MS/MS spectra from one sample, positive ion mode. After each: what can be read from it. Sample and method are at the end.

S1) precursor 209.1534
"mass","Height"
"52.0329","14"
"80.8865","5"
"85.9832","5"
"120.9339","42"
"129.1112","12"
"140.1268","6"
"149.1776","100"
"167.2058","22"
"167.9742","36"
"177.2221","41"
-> Best ion formula, uncertain: C13H21O2+. A better scan would help confirm this. Much of the strong signal is not assigned to this ion. Observed at 10.6 min.

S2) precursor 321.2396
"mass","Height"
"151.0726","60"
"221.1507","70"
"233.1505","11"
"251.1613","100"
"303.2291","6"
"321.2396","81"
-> Best ion formula, uncertain: C18H34NaO3+. This spectrum alone may not be enough to confirm it. Confidence 0.70. Observed at 10.8 min.
Assigned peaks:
  151.0726 = C7H12NaO2+
  221.1507 = C12H22NaO2+
  233.1505 = C13H22NaO2+
  251.1613 = C13H24NaO3+
  303.2291 = C18H32NaO2+
  321.2396 = precursor

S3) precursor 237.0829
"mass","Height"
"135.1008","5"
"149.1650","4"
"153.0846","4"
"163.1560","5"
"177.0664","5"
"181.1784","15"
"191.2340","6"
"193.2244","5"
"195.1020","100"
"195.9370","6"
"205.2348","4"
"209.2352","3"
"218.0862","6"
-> Likely calcium adduct ion: CaC8H21O3S+. A better scan would help confirm this. Confidence 0.91. Observed at 11.4 min.

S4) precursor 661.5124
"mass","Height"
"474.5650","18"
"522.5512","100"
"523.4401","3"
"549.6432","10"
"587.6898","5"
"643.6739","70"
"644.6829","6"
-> Likely inorganic or metal-containing ion. A better scan would help confirm this. Confidence 0.76. Observed at 11.9 min.

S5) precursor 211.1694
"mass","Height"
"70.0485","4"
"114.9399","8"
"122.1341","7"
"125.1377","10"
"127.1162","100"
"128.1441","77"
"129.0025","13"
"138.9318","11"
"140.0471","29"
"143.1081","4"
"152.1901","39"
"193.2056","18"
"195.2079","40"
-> Best ion formula, uncertain: C13H23O2+. A better scan would help confirm this. Much of the strong signal is not assigned to this ion. Observed at 12.0 min.

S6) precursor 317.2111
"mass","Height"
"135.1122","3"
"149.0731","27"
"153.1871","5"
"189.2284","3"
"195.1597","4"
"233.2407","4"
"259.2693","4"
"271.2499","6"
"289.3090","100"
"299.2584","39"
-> The ion is C20H29O3+. A better scan would help confirm this. Much of the strong signal is not assigned to this ion. Observed at 12.4 min.

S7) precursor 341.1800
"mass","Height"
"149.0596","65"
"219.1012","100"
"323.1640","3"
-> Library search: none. Tentative formulas, best first: C15H25N4O5+ (score 0.10, explains 89%). Observed at 12.5 min.

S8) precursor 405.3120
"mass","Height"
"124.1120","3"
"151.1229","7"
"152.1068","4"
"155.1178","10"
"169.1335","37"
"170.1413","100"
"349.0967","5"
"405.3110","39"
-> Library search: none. Tentative formulas, best first: C24H41N2O3+ (score 0.13, explains 86%). Small ions: 151.1229 C9H15N2+. Observed at 12.7 min.

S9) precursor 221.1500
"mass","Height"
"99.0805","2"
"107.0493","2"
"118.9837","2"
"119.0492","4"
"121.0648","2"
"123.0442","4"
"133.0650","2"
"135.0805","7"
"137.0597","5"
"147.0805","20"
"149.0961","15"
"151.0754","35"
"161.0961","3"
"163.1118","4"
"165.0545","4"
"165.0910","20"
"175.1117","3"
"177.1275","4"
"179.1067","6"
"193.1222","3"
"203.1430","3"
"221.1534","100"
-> C14H21O2+; most likely C14H20O2 as [M+H]+. No structure assigned. Confidence 0.74. Observed at 13.5 min.
Assigned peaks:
  99.0805 = C6H11O+
  107.0493 = C7H7O+
  119.0492 = C8H7O+
  121.0648 = C8H9O+
  123.0442 = C7H7O2+
  133.0650 = C9H9O+
  135.0805 = C9H11O+
  137.0597 = C8H9O2+
  147.0805 = C10H11O+
  149.0961 = C10H13O+
  151.0754 = C9H11O2+
  161.0961 = C11H13O+
  163.1118 = C11H15O+
  165.0910 = C10H13O2+
  175.1117 = C12H15O+
  177.1275 = C12H17O+
  179.1067 = C11H15O2+
  193.1222 = C12H17O2+
  203.1430 = C14H19O+
  221.1534 = precursor

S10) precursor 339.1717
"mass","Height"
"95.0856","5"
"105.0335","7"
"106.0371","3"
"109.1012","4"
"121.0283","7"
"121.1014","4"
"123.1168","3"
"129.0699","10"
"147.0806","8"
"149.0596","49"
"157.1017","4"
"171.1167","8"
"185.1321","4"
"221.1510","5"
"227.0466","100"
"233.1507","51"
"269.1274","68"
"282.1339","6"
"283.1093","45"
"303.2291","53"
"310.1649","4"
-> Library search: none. Formula: undetermined. Losses from the precursor: C4H8 to 283.1093. Small ions: 171.1167 C13H15+, 129.0699 C10H9+. Observed at 14.4 min.

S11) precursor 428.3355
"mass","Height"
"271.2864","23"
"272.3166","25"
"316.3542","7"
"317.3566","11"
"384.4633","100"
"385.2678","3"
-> The ion is C24H46NO5+. A better scan would help confirm this. Much of the strong signal is not assigned to this ion. Observed at 15.4 min.

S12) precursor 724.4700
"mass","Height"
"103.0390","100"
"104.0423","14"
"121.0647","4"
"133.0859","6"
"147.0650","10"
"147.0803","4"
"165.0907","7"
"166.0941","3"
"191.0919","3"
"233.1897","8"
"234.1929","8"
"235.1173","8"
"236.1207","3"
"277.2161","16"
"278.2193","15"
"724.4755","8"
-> Best ion formula, uncertain: C36H68NO13+. What was isolated is the M+2 isotope of that ion. Confidence 0.55. Observed at 15.5 min.

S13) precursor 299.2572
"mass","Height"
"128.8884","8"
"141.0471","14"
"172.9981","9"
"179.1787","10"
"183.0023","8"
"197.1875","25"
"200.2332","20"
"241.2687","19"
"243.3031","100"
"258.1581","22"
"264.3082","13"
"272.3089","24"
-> Best ion formula, uncertain: C18H35O3+. Much of the strong signal is not assigned to this ion. Observed at 15.5 min.

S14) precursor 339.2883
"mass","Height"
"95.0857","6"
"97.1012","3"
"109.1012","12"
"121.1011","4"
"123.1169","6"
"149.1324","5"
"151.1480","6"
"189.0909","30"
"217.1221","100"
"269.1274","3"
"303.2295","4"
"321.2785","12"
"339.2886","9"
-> The ion is C21H39O3+. Much of the strong signal is not assigned to this ion. Observed at 15.9 min.

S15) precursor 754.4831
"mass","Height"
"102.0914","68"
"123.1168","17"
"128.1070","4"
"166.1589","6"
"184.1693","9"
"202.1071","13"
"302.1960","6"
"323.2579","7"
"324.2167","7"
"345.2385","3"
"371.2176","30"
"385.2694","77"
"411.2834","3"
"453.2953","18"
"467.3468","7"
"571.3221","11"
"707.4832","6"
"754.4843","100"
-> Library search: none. Formula: undetermined. Small ions: 166.1589 C11H20N+, 123.1168 C9H15+. Observed at 15.9 min.

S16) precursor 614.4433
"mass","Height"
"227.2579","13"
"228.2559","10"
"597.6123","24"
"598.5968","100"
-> The ion is C30H64NO11+. A better scan would help confirm this. Much of the strong signal is not assigned to this ion. Observed at 16.1 min.

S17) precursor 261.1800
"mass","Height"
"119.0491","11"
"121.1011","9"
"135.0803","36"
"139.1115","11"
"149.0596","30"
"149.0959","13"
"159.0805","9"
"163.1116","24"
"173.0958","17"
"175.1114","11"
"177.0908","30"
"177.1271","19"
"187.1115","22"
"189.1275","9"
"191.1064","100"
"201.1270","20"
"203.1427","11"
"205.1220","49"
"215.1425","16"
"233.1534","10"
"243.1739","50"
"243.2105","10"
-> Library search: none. Formula: undetermined. Observed at 16.2 min.

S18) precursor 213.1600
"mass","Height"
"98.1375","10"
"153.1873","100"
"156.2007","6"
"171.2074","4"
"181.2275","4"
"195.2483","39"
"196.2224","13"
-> The ion is C11H21N2O2+. A better scan would help confirm this. Much of the strong signal is not assigned to this ion. Observed at 16.3 min.

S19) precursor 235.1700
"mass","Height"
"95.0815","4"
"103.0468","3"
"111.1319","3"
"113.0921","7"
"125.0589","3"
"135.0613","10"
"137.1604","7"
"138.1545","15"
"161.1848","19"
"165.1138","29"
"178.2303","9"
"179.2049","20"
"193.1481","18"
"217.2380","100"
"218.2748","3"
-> Best ion formula, uncertain: C15H23O2+. A better scan would help confirm this. Much of the strong signal is not assigned to this ion. Observed at 16.6 min.

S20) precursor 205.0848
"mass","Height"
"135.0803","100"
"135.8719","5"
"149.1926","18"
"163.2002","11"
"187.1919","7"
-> Best ion formula, uncertain: C12H13O3+. Confidence 0.74. Observed at 16.7 min.
Assigned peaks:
  135.0803 = C9H11O+

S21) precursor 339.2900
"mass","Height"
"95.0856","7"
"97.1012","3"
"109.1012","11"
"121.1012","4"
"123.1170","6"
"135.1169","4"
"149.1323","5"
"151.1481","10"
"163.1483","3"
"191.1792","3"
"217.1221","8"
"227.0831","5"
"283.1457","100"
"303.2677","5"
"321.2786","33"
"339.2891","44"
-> The ion is C21H39O3+. Observed at 16.9 min.

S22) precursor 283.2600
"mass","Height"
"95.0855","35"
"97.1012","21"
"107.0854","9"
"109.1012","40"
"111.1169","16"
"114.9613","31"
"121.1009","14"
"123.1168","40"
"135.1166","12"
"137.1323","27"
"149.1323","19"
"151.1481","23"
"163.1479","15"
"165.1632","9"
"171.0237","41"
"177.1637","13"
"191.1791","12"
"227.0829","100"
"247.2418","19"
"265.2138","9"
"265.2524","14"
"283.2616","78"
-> Best ion formula, uncertain: C18H35O2+. Confidence 0.80. Observed at 17.0 min.
Assigned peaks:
  95.0855 = C7H11+
  97.1012 = C7H13+
  107.0854 = C8H11+
  109.1012 = C8H13+
  111.1169 = C8H15+
  121.1009 = C9H13+
  123.1168 = C9H15+
  135.1166 = C10H15+
  137.1323 = C10H17+
  149.1323 = C11H17+
  151.1481 = C11H19+
  165.1632 = C12H21+
  247.2418 = C18H31+
  265.2524 = C18H33O+
  283.2616 = precursor

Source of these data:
Source: Homo sapiens
Mass spectrometer: LTQ Orbitrap Velos
Time: 48 h
Treatment: mock infection
Material: primary human airway epithelial cells
Method: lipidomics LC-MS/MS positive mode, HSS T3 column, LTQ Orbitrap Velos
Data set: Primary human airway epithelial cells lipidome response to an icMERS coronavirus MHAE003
